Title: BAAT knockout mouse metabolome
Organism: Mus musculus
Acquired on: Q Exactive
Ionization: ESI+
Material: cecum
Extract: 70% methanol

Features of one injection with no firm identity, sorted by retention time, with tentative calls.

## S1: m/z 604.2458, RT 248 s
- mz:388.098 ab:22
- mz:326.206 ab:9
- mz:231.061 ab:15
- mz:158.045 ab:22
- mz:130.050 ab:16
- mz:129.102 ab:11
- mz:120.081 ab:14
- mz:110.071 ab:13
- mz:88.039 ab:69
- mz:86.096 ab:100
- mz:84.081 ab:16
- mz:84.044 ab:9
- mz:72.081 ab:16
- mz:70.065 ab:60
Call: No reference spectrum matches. Tentative formulas, best first: C24H38N5O13+, score 0.38. Low-mass fragments fit 158.045 C6H8NO4+, 130.050 C5H8NO3+, 129.102 C6H13N2O+, 120.081 C8H10N+, 110.071 C5H8N3+, 88.039 C3H6NO2+, 86.096 C5H12N+, 84.081 C5H10N+, 84.044 C4H6NO+, 72.081 C4H10N+, 70.065 C4H8N+.

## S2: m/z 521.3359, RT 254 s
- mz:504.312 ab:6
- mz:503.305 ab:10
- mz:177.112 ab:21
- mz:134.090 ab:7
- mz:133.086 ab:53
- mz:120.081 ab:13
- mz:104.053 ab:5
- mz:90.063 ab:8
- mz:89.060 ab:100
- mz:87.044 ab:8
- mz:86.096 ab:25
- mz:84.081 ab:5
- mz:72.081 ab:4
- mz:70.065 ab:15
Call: Ion formula C22H50NO12+; adduct and structure open. What was isolated is the M+1 isotope of that ion.

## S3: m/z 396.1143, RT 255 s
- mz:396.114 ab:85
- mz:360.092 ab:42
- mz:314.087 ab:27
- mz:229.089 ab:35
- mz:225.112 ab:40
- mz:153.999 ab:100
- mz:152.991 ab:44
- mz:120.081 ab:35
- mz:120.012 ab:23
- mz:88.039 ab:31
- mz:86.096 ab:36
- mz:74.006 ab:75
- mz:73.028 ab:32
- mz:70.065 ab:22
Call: Best ion formula, uncertain: C15H26NO7S2+.
Chance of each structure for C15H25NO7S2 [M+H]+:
11% NC(CSSC(CC(=O)CCCCCCCC(=O)O)C(=O)O)C(=O)O (in silico)
89% not listed
Peak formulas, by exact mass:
396.114 = precursor
360.092 = C15H22NO5S2+
314.087 = C14H20NO3S2+
229.089 = C11H17O3S+
225.112 = C12H17O4+
120.081 = C8H10N+
120.012 = C3H6NO2S+
88.039 = C3H6NO2+
86.096 = C5H12N+
74.006 = C2H4NS+
73.028 = C3H5O2+
70.065 = C4H8N+

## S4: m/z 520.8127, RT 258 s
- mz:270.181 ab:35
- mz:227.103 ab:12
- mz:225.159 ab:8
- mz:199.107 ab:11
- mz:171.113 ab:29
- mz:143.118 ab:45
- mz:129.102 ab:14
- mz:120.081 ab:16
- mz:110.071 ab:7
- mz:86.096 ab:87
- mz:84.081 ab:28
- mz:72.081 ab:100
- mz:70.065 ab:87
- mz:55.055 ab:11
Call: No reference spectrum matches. Formula: undetermined. Low-mass fragments fit 171.113 C8H15N2O2+, 143.118 C7H15N2O+, 129.102 C6H13N2O+, 120.081 C8H10N+, 110.071 C5H8N3+, 86.096 C5H12N+, 84.081 C5H10N+, 72.081 C4H10N+, 70.065 C4H8N+, 55.055 C4H7+.

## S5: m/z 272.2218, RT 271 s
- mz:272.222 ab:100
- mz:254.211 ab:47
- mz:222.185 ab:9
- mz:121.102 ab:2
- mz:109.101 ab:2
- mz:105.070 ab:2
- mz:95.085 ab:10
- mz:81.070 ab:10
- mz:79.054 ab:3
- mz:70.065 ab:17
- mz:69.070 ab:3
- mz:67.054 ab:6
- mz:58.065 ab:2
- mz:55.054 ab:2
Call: Tentatively COC(=O)CCCCCCCC1CCC(O)C(C)N1 (C15H29NO3, [M+H]+).
Chance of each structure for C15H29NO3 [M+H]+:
67% COC(=O)CCCCCCCC1CCC(O)C(C)N1
33% not listed
Peak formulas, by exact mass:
272.222 = precursor
254.211 = C15H28NO2+
222.185 = C14H24NO+
105.070 = C8H9+
95.085 = C7H11+
81.070 = C6H9+
79.054 = C6H7+
70.065 = C4H8N+
69.070 = C5H9+
67.054 = C5H7+
58.065 = C3H8N+
55.054 = C4H7+

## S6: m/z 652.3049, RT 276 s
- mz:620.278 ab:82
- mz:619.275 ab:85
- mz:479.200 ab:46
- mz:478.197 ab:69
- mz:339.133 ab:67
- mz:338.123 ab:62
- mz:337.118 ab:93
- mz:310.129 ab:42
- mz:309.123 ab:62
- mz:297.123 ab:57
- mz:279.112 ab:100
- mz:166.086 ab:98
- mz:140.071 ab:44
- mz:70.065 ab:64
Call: C34H43N4O9+; most likely C34H42N4O9 as [M+H]+. No structure assigned. What was isolated is the M+1 isotope of that ion.

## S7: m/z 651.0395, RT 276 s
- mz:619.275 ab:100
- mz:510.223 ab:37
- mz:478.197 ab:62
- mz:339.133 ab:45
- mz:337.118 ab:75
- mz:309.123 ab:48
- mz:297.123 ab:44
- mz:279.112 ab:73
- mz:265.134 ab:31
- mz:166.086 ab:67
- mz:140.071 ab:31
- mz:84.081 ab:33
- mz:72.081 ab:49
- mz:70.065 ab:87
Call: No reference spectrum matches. Formula: undetermined. Low-mass fragments fit 140.071 C7H10NO2+, 84.081 C5H10N+, 72.081 C4H10N+, 70.065 C4H8N+.

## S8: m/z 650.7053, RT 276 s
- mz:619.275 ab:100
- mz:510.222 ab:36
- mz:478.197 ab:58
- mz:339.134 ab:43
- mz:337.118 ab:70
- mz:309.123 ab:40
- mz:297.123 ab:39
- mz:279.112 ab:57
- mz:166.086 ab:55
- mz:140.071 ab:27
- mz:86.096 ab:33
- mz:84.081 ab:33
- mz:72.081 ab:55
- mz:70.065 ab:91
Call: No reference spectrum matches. Formula: undetermined. Low-mass fragments fit 140.071 C7H10NO2+, 86.096 C5H12N+, 84.081 C5H10N+, 72.081 C4H10N+, 70.065 C4H8N+.

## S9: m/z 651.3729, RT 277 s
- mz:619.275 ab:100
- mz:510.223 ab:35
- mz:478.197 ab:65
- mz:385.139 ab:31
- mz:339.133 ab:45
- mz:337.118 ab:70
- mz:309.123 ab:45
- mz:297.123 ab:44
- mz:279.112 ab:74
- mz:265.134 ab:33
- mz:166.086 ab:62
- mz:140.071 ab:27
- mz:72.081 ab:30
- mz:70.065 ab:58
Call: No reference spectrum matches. Formula: undetermined. Low-mass fragments fit 140.071 C7H10NO2+, 72.081 C4H10N+, 70.065 C4H8N+.

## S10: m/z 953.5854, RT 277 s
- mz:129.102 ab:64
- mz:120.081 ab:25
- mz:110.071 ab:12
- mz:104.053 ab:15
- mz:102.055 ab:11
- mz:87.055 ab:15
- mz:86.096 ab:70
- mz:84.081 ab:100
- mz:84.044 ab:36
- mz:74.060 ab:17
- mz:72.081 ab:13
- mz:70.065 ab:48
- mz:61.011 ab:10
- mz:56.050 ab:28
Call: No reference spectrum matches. Formula: undetermined. Low-mass fragments fit 129.102 C6H13N2O+, 120.081 C8H10N+, 110.071 C5H8N3+, 102.055 C4H8NO2+, 87.055 C3H7N2O+, 86.096 C5H12N+, 84.081 C5H10N+, 84.044 C4H6NO+, 74.060 C3H8NO+, 72.081 C4H10N+, 70.065 C4H8N+, 56.050 C3H6N+.

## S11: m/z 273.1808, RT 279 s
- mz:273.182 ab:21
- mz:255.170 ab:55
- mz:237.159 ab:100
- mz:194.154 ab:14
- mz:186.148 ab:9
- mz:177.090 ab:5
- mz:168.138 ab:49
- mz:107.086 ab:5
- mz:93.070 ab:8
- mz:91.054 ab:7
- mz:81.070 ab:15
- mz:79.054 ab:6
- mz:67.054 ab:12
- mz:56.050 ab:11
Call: Best ion formula, uncertain: C13H25N2O4+. The call may need more than this one scan.
Peak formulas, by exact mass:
273.182 = precursor
255.170 = C13H23N2O3+
237.159 = C13H21N2O2+
194.154 = C12H20NO+
186.148 = C10H20NO2+
177.090 = C11H13O2+
168.138 = C10H18NO+
107.086 = C8H11+
93.070 = C7H9+
91.054 = C7H7+
81.070 = C6H9+
79.054 = C6H7+
67.054 = C5H7+
56.050 = C3H6N+

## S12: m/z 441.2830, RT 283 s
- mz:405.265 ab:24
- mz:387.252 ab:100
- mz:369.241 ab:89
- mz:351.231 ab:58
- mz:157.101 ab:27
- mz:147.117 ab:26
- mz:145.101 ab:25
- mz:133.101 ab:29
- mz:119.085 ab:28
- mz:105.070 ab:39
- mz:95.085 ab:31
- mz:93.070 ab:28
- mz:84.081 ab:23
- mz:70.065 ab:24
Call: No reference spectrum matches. Formula: undetermined. Mass differences fit 3 H2O to 387.252. Low-mass fragments fit 157.101 C12H13+, 147.117 C11H15+, 145.101 C11H13+, 133.101 C10H13+, 119.085 C9H11+, 105.070 C8H9+, 95.085 C7H11+, 93.070 C7H9+, 84.081 C5H10N+, 70.065 C4H8N+.

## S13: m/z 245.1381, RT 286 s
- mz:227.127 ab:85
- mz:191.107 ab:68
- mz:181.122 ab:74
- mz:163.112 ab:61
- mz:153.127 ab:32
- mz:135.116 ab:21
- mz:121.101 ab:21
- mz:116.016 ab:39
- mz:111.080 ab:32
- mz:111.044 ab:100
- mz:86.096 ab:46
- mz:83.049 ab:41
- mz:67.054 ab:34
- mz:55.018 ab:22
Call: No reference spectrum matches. Formula: undetermined. Mass differences fit H2O to 227.127, 3 H2O to 191.107, CH2O2 + H2O to 181.122. Low-mass fragments fit 153.127 C10H17O+, 135.116 C10H15+, 121.101 C9H13+, 111.080 C7H11O+, 111.044 C6H7O2+, 86.096 C5H12N+, 83.049 C5H7O+, 67.054 C5H7+, 55.018 C3H3O+.

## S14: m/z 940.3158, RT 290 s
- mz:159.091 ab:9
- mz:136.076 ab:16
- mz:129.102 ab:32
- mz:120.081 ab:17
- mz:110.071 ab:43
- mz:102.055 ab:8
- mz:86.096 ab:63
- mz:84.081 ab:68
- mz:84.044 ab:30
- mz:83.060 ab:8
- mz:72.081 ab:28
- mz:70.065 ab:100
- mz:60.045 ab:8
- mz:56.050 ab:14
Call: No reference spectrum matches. Formula: undetermined. Low-mass fragments fit 159.091 C10H11N2+, 136.076 C8H10NO+, 129.102 C6H13N2O+, 120.081 C8H10N+, 110.071 C5H8N3+, 102.055 C4H8NO2+, 86.096 C5H12N+, 84.081 C5H10N+, 84.044 C4H6NO+, 83.060 C4H7N2+, 72.081 C4H10N+, 70.065 C4H8N+, 60.045 C2H6NO+, 56.050 C3H6N+.

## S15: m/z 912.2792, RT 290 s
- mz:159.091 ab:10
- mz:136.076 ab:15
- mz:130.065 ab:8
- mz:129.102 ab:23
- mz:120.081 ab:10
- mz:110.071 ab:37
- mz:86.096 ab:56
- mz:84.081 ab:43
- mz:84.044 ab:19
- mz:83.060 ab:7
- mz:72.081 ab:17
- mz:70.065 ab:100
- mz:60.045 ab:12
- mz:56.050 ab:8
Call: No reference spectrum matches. Formula: undetermined. Low-mass fragments fit 159.091 C10H11N2+, 136.076 C8H10NO+, 130.065 C9H8N+, 129.102 C6H13N2O+, 120.081 C8H10N+, 110.071 C5H8N3+, 86.096 C5H12N+, 84.081 C5H10N+, 84.044 C4H6NO+, 83.060 C4H7N2+, 72.081 C4H10N+, 70.065 C4H8N+, 60.045 C2H6NO+, 56.050 C3H6N+.

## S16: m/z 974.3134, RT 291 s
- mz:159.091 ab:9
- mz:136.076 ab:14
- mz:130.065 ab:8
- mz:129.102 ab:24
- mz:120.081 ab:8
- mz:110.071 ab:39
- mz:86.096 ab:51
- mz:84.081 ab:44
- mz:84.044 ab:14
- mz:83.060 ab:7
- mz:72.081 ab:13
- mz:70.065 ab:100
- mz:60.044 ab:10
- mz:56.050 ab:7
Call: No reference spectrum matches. Formula: undetermined. Low-mass fragments fit 159.091 C10H11N2+, 136.076 C8H10NO+, 130.065 C9H8N+, 129.102 C6H13N2O+, 120.081 C8H10N+, 110.071 C5H8N3+, 86.096 C5H12N+, 84.081 C5H10N+, 84.044 C4H6NO+, 83.060 C4H7N2+, 72.081 C4H10N+, 70.065 C4H8N+, 60.044 C2H6NO+, 56.050 C3H6N+.

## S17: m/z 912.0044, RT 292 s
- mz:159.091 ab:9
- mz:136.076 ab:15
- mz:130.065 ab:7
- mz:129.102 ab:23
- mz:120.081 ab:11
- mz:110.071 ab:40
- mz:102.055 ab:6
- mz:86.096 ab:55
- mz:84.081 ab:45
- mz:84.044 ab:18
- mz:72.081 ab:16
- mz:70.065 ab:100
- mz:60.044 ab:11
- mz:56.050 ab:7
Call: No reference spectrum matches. Formula: undetermined. Low-mass fragments fit 159.091 C10H11N2+, 136.076 C8H10NO+, 130.065 C9H8N+, 129.102 C6H13N2O+, 120.081 C8H10N+, 110.071 C5H8N3+, 102.055 C4H8NO2+, 86.096 C5H12N+, 84.081 C5H10N+, 84.044 C4H6NO+, 72.081 C4H10N+, 70.065 C4H8N+, 60.044 C2H6NO+, 56.050 C3H6N+.

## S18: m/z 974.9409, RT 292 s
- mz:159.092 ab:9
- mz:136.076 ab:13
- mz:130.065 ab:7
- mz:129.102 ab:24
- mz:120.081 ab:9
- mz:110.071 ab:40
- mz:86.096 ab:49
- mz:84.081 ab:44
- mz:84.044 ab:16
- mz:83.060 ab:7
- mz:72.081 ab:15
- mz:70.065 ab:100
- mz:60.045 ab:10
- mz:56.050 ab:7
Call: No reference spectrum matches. Formula: undetermined. Low-mass fragments fit 159.092 C10H11N2+, 136.076 C8H10NO+, 130.065 C9H8N+, 129.102 C6H13N2O+, 120.081 C8H10N+, 110.071 C5H8N3+, 86.096 C5H12N+, 84.081 C5H10N+, 84.044 C4H6NO+, 83.060 C4H7N2+, 72.081 C4H10N+, 70.065 C4H8N+, 60.045 C2H6NO+, 56.050 C3H6N+.

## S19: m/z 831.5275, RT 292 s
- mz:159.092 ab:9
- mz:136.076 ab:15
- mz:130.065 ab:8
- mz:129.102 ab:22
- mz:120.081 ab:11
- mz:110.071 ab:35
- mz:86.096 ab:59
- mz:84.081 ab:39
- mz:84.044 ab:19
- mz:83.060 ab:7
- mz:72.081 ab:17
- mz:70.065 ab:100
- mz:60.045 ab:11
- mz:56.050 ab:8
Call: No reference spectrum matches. Formula: undetermined. Low-mass fragments fit 159.092 C10H11N2+, 136.076 C8H10NO+, 130.065 C9H8N+, 129.102 C6H13N2O+, 120.081 C8H10N+, 110.071 C5H8N3+, 86.096 C5H12N+, 84.081 C5H10N+, 84.044 C4H6NO+, 83.060 C4H7N2+, 72.081 C4H10N+, 70.065 C4H8N+, 60.045 C2H6NO+, 56.050 C3H6N+.

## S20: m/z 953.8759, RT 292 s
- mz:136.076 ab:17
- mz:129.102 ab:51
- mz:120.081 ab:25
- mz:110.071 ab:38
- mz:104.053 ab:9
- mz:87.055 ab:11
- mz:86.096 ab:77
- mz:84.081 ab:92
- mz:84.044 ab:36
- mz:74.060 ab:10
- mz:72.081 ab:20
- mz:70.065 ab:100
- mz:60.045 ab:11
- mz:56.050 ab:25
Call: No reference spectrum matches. Formula: undetermined. Low-mass fragments fit 136.076 C8H10NO+, 129.102 C6H13N2O+, 120.081 C8H10N+, 110.071 C5H8N3+, 87.055 C3H7N2O+, 86.096 C5H12N+, 84.081 C5H10N+, 84.044 C4H6NO+, 74.060 C3H8NO+, 72.081 C4H10N+, 70.065 C4H8N+, 60.045 C2H6NO+, 56.050 C3H6N+.

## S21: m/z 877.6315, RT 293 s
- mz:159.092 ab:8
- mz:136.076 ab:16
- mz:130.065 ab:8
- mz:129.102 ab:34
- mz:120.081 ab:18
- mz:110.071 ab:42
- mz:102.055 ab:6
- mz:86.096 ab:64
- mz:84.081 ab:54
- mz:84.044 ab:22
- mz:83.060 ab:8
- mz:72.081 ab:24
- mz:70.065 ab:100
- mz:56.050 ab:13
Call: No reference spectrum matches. Formula: undetermined. Low-mass fragments fit 159.092 C10H11N2+, 136.076 C8H10NO+, 130.065 C9H8N+, 129.102 C6H13N2O+, 120.081 C8H10N+, 110.071 C5H8N3+, 102.055 C4H8NO2+, 86.096 C5H12N+, 84.081 C5H10N+, 84.044 C4H6NO+, 83.060 C4H7N2+, 72.081 C4H10N+, 70.065 C4H8N+, 56.050 C3H6N+.

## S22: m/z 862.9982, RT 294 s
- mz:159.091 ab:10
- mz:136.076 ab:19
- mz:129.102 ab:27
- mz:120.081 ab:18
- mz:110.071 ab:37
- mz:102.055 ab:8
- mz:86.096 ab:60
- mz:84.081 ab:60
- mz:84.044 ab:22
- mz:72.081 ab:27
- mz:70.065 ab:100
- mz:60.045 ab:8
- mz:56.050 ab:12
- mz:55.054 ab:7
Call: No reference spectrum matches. Formula: undetermined. Low-mass fragments fit 159.091 C10H11N2+, 136.076 C8H10NO+, 129.102 C6H13N2O+, 120.081 C8H10N+, 110.071 C5H8N3+, 102.055 C4H8NO2+, 86.096 C5H12N+, 84.081 C5H10N+, 84.044 C4H6NO+, 72.081 C4H10N+, 70.065 C4H8N+, 60.045 C2H6NO+, 56.050 C3H6N+, 55.054 C4H7+.

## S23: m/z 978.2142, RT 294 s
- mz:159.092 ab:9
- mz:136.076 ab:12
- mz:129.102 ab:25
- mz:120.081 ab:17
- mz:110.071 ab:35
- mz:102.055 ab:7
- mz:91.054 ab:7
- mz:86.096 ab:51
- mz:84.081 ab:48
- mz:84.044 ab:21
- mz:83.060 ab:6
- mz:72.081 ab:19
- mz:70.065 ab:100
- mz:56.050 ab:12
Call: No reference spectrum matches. Formula: undetermined. Low-mass fragments fit 159.092 C10H11N2+, 136.076 C8H10NO+, 129.102 C6H13N2O+, 120.081 C8H10N+, 110.071 C5H8N3+, 102.055 C4H8NO2+, 91.054 C7H7+, 86.096 C5H12N+, 84.081 C5H10N+, 84.044 C4H6NO+, 83.060 C4H7N2+, 72.081 C4H10N+, 70.065 C4H8N+, 56.050 C3H6N+.

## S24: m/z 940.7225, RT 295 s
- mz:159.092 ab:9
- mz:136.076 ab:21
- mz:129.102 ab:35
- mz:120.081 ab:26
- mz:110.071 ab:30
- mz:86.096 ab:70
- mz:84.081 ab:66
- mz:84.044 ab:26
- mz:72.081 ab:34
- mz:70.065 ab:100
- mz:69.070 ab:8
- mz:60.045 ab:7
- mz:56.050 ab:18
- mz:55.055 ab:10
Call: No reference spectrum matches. Formula: undetermined. Low-mass fragments fit 159.092 C10H11N2+, 136.076 C8H10NO+, 129.102 C6H13N2O+, 120.081 C8H10N+, 110.071 C5H8N3+, 86.096 C5H12N+, 84.081 C5H10N+, 84.044 C4H6NO+, 72.081 C4H10N+, 70.065 C4H8N+, 69.070 C5H9+, 60.045 C2H6NO+, 56.050 C3H6N+, 55.055 C4H7+.

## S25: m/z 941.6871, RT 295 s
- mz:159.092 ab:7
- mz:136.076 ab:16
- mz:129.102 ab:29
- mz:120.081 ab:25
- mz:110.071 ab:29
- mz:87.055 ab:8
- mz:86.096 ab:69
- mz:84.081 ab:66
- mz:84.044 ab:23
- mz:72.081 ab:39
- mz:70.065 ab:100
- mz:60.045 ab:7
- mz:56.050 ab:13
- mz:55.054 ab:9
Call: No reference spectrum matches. Formula: undetermined. Low-mass fragments fit 159.092 C10H11N2+, 136.076 C8H10NO+, 129.102 C6H13N2O+, 120.081 C8H10N+, 110.071 C5H8N3+, 87.055 C3H7N2O+, 86.096 C5H12N+, 84.081 C5H10N+, 84.044 C4H6NO+, 72.081 C4H10N+, 70.065 C4H8N+, 60.045 C2H6NO+, 56.050 C3H6N+, 55.054 C4H7+.

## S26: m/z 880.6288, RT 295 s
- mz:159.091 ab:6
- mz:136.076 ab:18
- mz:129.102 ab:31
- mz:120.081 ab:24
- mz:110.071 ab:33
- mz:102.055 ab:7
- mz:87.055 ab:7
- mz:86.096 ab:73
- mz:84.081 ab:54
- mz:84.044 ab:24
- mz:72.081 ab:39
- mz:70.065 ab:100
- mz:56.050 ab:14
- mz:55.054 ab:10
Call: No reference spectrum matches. Formula: undetermined. Low-mass fragments fit 159.091 C10H11N2+, 136.076 C8H10NO+, 129.102 C6H13N2O+, 120.081 C8H10N+, 110.071 C5H8N3+, 102.055 C4H8NO2+, 87.055 C3H7N2O+, 86.096 C5H12N+, 84.081 C5H10N+, 84.044 C4H6NO+, 72.081 C4H10N+, 70.065 C4H8N+, 56.050 C3H6N+, 55.054 C4H7+.

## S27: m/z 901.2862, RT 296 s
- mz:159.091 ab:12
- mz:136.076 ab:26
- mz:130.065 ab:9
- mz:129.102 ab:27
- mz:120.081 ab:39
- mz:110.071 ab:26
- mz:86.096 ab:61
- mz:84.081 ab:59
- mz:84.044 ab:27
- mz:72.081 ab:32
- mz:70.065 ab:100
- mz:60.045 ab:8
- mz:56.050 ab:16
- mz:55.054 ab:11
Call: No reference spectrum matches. Formula: undetermined. Low-mass fragments fit 159.091 C10H11N2+, 136.076 C8H10NO+, 130.065 C9H8N+, 129.102 C6H13N2O+, 120.081 C8H10N+, 110.071 C5H8N3+, 86.096 C5H12N+, 84.081 C5H10N+, 84.044 C4H6NO+, 72.081 C4H10N+, 70.065 C4H8N+, 60.045 C2H6NO+, 56.050 C3H6N+, 55.054 C4H7+.

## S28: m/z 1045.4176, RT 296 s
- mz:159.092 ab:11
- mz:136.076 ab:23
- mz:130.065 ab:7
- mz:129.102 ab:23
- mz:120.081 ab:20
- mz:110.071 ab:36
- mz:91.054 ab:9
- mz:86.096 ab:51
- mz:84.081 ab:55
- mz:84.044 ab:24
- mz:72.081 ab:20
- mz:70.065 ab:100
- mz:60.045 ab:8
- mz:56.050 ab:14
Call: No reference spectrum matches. Formula: undetermined. Low-mass fragments fit 159.092 C10H11N2+, 136.076 C8H10NO+, 130.065 C9H8N+, 129.102 C6H13N2O+, 120.081 C8H10N+, 110.071 C5H8N3+, 91.054 C7H7+, 86.096 C5H12N+, 84.081 C5H10N+, 84.044 C4H6NO+, 72.081 C4H10N+, 70.065 C4H8N+, 60.045 C2H6NO+, 56.050 C3H6N+.

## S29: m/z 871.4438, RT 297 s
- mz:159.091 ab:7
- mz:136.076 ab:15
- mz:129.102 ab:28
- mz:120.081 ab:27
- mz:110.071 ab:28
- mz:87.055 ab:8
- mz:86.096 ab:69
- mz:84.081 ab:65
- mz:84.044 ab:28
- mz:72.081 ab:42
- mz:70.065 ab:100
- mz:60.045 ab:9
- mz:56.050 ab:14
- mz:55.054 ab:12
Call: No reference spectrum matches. Formula: undetermined. Low-mass fragments fit 159.091 C10H11N2+, 136.076 C8H10NO+, 129.102 C6H13N2O+, 120.081 C8H10N+, 110.071 C5H8N3+, 87.055 C3H7N2O+, 86.096 C5H12N+, 84.081 C5H10N+, 84.044 C4H6NO+, 72.081 C4H10N+, 70.065 C4H8N+, 60.045 C2H6NO+, 56.050 C3H6N+, 55.054 C4H7+.
